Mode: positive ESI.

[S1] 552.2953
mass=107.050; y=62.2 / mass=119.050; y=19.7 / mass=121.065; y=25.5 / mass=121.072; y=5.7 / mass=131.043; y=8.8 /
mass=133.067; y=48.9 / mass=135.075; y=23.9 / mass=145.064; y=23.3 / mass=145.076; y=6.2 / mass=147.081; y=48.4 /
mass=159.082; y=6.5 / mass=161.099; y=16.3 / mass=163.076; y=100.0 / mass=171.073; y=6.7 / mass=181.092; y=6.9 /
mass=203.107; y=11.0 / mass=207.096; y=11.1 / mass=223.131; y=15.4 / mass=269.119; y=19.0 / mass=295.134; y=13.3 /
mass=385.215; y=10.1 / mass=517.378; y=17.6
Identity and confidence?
Ion formula probably C32H42NO7+. This scan alone may not settle the call. It comes off at 7.4 min.
Assigned peaks: m/z 107.050 C7H7O+; m/z 119.050 C8H7O+; m/z 121.065 C8H9O+; m/z 133.067 C9H9O+; m/z 145.064 C10H9O+; m/z 147.081 C10H11O+; m/z 159.082 C11H11O+; m/z 163.076 C10H11O2+; m/z 203.107 C13H15O2+; m/z 269.119 C17H17O3+; m/z 295.134 C19H19O3+; m/z 385.215 C27H29O2+

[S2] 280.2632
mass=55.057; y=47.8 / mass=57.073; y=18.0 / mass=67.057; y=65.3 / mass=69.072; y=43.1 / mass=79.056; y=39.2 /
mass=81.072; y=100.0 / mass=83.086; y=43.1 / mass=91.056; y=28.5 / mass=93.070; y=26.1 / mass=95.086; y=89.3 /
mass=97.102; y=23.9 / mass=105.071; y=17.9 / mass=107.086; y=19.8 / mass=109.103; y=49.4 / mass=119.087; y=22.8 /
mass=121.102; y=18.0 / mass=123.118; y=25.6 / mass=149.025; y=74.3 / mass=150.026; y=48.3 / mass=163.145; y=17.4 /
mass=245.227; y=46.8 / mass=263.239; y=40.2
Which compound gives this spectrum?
Ion formula C18H34NO+; adduct and structure open. It comes off at 7.4 min.

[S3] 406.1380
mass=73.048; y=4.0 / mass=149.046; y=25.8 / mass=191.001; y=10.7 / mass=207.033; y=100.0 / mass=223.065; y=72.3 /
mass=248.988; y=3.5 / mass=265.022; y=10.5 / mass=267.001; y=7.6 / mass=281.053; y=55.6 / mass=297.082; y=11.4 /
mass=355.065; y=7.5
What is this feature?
Reads as siloxane background ion. It comes off at 7.4 min.

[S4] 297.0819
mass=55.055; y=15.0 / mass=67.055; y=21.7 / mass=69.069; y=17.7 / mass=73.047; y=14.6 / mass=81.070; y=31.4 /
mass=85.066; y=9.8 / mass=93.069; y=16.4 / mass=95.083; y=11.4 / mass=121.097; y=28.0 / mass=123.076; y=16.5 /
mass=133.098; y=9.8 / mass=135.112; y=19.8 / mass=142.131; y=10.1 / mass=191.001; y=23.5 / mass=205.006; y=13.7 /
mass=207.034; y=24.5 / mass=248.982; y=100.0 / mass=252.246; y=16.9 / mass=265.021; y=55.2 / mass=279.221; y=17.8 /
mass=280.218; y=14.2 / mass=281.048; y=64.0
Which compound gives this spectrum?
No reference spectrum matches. Formula: undetermined. By mass alone: 135.112 C5H15N2O2+, 85.066 C5H9O+, 69.069 C5H9+, 67.055 C5H7+, 55.055 C4H7+. It comes off at 7.4 min.

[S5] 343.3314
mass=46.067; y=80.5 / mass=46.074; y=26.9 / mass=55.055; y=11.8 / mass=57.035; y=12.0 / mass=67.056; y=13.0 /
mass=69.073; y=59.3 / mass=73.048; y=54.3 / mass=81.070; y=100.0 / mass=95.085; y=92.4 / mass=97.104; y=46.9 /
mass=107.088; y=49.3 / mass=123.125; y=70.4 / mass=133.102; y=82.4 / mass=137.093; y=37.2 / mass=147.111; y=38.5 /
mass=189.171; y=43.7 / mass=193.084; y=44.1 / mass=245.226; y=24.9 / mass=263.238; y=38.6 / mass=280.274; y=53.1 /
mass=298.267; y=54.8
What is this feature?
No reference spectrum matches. Formula: undetermined. By mass alone: 81.070 C6H9+, 57.035 C3H5O+, 55.055 C4H7+. It comes off at 7.4 min.

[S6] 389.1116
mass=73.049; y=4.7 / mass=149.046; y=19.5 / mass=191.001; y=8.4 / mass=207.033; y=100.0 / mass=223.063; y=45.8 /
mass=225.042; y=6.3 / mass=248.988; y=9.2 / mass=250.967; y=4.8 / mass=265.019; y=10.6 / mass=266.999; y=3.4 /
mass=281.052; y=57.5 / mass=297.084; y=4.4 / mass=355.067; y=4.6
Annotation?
Reads as siloxane background ion. It comes off at 7.4 min.

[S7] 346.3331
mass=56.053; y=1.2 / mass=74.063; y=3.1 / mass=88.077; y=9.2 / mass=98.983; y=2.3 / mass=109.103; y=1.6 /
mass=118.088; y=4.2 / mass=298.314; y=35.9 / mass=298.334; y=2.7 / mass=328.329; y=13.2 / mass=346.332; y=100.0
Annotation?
[M+H]+ of C20H43NO3; a weak lead is N,N-bis(2-hydroxyethyl)hexadecan-1-amine oxide, CCCCCCCCCCCCCCCC[N+]([O-])(CCO)CCO or something close to it. Class: Organonitrogen compounds. This scan alone may not settle the call. It comes off at 7.4 min.
Assigned peaks: m/z 88.077 C4H10NO+; m/z 109.103 C8H13+; m/z 298.314 C19H40NO+ (loss of CH4O2); m/z 346.332 precursor
Structure candidates for C20H43NO3 [M+H]+, most likely first: 0.55 N,N-bis(2-hydroxyethyl)hexadecan-1-amine oxide, CCCCCCCCCCCCCCCC[N+]([O-])(CCO)CCO; 0.45 something else

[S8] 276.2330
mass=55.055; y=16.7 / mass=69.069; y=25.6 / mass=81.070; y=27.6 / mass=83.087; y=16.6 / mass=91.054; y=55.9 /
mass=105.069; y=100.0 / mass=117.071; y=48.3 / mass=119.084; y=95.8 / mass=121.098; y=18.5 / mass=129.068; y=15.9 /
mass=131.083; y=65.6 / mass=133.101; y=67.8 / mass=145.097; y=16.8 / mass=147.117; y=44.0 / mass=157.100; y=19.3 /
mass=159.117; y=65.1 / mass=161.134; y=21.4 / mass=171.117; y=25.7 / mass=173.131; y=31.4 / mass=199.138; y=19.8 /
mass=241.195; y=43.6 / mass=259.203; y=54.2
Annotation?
Ion formula probably C18H30NO+. It comes off at 7.4 min.
Assigned peaks: m/z 55.055 C4H7+; m/z 69.069 C5H9+; m/z 81.070 C6H9+; m/z 83.087 C6H11+; m/z 91.054 C7H7+; m/z 105.069 C8H9+; m/z 117.071 C9H9+; m/z 133.101 C10H13+; m/z 147.117 C11H15+; m/z 159.117 C12H15+; m/z 161.134 C12H17+; m/z 241.195 C18H25+ (loss of H2O + NH3)

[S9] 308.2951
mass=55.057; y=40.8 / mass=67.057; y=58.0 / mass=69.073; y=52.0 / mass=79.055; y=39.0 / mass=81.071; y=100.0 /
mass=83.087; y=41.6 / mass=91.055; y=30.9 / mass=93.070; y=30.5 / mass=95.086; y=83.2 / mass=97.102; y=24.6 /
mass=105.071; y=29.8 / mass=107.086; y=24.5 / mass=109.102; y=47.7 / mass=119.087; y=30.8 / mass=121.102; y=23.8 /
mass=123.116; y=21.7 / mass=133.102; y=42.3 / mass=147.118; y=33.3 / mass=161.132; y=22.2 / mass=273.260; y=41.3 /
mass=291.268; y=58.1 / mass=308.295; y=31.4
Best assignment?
Likely formula C20H37NO ([M+H]+, ion C20H38NO+). It comes off at 7.4 min.
Assigned peaks: m/z 79.055 C6H7+; m/z 81.071 C6H9+; m/z 83.087 C6H11+; m/z 91.055 C7H7+; m/z 93.070 C7H9+; m/z 95.086 C7H11+; m/z 97.102 C7H13+; m/z 105.071 C8H9+; m/z 107.086 C8H11+; m/z 109.102 C8H13+; m/z 119.087 C9H11+; m/z 121.102 C9H13+; m/z 123.116 C9H15+; m/z 133.102 C10H13+; m/z 147.118 C11H15+; m/z 161.132 C12H17+; m/z 273.260 C20H33+ (loss of H2O + NH3); m/z 291.268 C20H35O+ (loss of NH3); m/z 308.295 precursor

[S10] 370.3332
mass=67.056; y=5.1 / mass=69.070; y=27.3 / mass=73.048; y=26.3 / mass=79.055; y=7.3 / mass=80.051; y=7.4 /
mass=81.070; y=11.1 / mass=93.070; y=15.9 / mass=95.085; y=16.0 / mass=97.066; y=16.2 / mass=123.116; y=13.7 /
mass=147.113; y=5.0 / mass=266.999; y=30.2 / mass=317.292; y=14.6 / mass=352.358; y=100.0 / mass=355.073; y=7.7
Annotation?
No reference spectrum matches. Formula: undetermined. By mass alone: 97.066 C6H9O+, 79.055 C6H7+, 69.070 C5H9+. It comes off at 7.4 min.

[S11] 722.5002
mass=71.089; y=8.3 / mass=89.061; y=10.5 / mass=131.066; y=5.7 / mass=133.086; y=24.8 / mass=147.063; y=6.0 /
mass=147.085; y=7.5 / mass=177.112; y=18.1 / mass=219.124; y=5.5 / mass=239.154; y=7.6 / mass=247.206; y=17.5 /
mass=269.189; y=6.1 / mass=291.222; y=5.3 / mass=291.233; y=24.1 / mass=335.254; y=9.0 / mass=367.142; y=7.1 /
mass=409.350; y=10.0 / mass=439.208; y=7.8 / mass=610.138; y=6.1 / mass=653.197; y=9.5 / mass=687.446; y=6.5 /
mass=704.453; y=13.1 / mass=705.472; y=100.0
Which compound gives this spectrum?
Ion formula probably C37H72NO12+. This scan alone may not settle the call. It comes off at 7.4 min.

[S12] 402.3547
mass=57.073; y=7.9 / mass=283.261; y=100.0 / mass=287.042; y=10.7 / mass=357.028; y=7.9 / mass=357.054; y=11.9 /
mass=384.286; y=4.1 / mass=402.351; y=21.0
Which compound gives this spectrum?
Ion formula probably C23H48NO4+. This scan alone may not settle the call. It comes off at 7.5 min.

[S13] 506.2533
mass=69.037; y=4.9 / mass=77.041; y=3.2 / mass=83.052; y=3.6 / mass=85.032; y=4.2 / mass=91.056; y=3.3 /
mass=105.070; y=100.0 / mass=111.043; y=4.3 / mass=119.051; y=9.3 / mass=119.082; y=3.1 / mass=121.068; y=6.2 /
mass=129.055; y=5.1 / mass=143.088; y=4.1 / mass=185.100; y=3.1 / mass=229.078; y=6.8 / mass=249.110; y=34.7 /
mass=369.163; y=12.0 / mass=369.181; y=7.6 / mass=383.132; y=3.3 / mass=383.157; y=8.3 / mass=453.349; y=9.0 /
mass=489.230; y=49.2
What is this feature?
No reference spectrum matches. Formula: undetermined. Mass differences fit NH3 to 489.230. By mass alone: 105.070 C8H9+. It comes off at 7.5 min.

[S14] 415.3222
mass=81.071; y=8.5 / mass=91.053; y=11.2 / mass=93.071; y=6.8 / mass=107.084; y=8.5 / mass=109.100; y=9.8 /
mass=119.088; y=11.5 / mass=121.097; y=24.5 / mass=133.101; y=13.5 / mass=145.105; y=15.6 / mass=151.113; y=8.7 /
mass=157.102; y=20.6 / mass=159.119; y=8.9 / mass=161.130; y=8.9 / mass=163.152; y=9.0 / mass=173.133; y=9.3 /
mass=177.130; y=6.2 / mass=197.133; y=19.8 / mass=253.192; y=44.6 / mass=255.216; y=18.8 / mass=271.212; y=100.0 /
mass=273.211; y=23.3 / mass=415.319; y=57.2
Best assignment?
Ion formula probably C27H43O3+. This scan alone may not settle the call. Much of the strong signal is not assigned to this ion. It comes off at 7.5 min.

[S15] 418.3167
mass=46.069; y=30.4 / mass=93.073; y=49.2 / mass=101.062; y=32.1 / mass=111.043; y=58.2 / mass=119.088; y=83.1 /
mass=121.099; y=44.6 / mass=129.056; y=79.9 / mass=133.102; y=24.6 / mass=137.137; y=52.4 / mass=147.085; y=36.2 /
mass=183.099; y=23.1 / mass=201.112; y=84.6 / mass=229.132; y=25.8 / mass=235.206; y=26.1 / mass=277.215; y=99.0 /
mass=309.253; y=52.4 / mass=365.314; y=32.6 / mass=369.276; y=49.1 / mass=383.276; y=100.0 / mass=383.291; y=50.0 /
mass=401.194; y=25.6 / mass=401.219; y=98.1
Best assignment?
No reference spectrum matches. Formula: undetermined. By mass alone: 133.102 C10H13+. It comes off at 7.5 min.

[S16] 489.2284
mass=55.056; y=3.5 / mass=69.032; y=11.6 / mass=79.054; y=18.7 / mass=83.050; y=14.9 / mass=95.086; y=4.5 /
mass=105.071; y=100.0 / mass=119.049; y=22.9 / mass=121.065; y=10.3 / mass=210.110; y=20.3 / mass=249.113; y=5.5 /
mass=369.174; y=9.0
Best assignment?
Ion formula probably C30H33O6+. This ion alone may not settle the call. It comes off at 7.5 min.
Assigned peaks: m/z 79.054 C6H7+; m/z 83.050 C5H7O+; m/z 95.086 C7H11+; m/z 105.071 C8H9+; m/z 119.049 C8H7O+; m/z 121.065 C8H9O+; m/z 249.113 C14H17O4+; m/z 369.174 C22H25O5+

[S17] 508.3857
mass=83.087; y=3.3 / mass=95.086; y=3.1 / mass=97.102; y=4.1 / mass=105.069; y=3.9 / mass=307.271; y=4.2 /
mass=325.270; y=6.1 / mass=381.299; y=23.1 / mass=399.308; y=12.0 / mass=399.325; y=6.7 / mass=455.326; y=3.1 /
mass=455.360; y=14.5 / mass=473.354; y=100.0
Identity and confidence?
Ion formula C26H54NO8+; adduct and structure open. This scan alone may not settle the call. It comes off at 7.5 min.

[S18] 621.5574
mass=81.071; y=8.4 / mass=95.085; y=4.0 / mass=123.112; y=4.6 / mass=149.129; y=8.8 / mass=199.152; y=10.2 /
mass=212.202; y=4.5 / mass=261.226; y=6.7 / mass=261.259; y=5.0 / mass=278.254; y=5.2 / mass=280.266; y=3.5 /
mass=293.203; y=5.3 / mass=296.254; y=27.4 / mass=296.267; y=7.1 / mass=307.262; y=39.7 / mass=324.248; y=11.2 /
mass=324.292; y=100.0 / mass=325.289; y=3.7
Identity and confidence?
Ion formula probably C38H73N2O4+. It comes off at 7.5 min.
Assigned peaks: m/z 81.071 C6H9+; m/z 95.085 C7H11+; m/z 149.129 C6H17N2O2+; m/z 212.202 C13H26NO+; m/z 261.259 C19H33+; m/z 324.292 C20H38NO2+

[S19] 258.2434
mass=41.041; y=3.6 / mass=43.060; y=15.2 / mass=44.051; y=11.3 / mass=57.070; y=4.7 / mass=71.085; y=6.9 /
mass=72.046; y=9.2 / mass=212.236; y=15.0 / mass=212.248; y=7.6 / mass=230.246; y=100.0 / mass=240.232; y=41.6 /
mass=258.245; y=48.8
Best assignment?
Likely formula C15H31NO2 ([M+H]+, ion C15H32NO2+). It comes off at 7.5 min.

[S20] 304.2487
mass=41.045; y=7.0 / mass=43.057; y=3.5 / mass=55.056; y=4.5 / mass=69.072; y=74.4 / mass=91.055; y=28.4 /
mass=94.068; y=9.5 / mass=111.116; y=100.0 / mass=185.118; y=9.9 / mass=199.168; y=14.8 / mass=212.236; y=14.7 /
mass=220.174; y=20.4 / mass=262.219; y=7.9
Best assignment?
[M+NH4]+ of C16H30O4, probably 2,2,4-Trimethyl-1,3-pentadienol diisobutyrate, CC(C)C(=O)OCC(C)(C)C(OC(=O)C(C)C)C(C)C. It comes off at 7.5 min.
Assigned peaks: m/z 55.056 C4H7+; m/z 69.072 C5H9+; m/z 91.055 C7H7+; m/z 111.116 C8H15+; m/z 212.236 C14H30N+ (loss of C2H4O4)
Structure candidates for C16H30O4 [M+NH4]+, most likely first: 0.85 2,2,4-Trimethyl-1,3-pentadienol diisobutyrate, CC(C)C(=O)OCC(C)(C)C(OC(=O)C(C)C)C(C)C; 0.15 something else

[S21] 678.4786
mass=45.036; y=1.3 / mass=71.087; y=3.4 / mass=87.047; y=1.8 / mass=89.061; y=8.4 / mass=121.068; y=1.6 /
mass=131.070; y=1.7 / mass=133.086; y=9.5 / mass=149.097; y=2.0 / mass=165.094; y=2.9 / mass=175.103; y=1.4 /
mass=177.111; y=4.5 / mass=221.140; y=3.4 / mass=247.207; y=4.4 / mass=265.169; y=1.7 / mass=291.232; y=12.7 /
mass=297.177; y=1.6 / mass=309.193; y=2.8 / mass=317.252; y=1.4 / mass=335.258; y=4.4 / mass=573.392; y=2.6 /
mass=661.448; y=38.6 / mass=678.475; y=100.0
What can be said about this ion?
Ion formula probably C35H68NO11+. This scan alone may not settle the call. It comes off at 7.6 min.
Assigned peaks: m/z 71.087 C5H11+; m/z 89.061 C4H9O2+; m/z 131.070 C6H11O3+; m/z 133.086 C6H13O3+; m/z 149.097 C10H13O+; m/z 177.111 C8H17O4+; m/z 221.140 C10H21O5+; m/z 247.207 C17H27O+; m/z 291.232 C19H31O2+; m/z 309.193 C14H29O7+; m/z 335.258 C21H35O3+; m/z 661.448 C35H65O11+ (loss of NH3); m/z 678.475 precursor
Structure candidates for C35H64O11 [M+NH4]+, most likely first: 0.31 CCCCCCCCCc1ccc(OCCOCCOCCOCCOCCOCCOCCOCCOCCOCCO)cc1; 0.06 CCCCCCCCCc1ccccc1OCCOCCOCCOCCOCCOCCOCCOCCOCCOCCO; 0.06 CC(C)CCCCCCc1ccc(OCCOCCOCCOCCOCCOCCOCCOCCOCCOCCO)cc1; 0.57 something else

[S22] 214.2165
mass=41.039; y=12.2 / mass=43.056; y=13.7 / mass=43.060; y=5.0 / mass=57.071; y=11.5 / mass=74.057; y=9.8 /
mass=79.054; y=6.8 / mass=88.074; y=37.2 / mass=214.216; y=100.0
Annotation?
Ion formula C13H28NO+; adduct and structure open. It comes off at 7.6 min.

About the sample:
Source given for the study: unidentified soil organisms
Instrument: TripleTOF 5600
Study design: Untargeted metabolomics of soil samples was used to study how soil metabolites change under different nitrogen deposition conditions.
Method: positive mode, TripleTOF 5600
Material: soil
Project: Nitrogen deposition soil samples
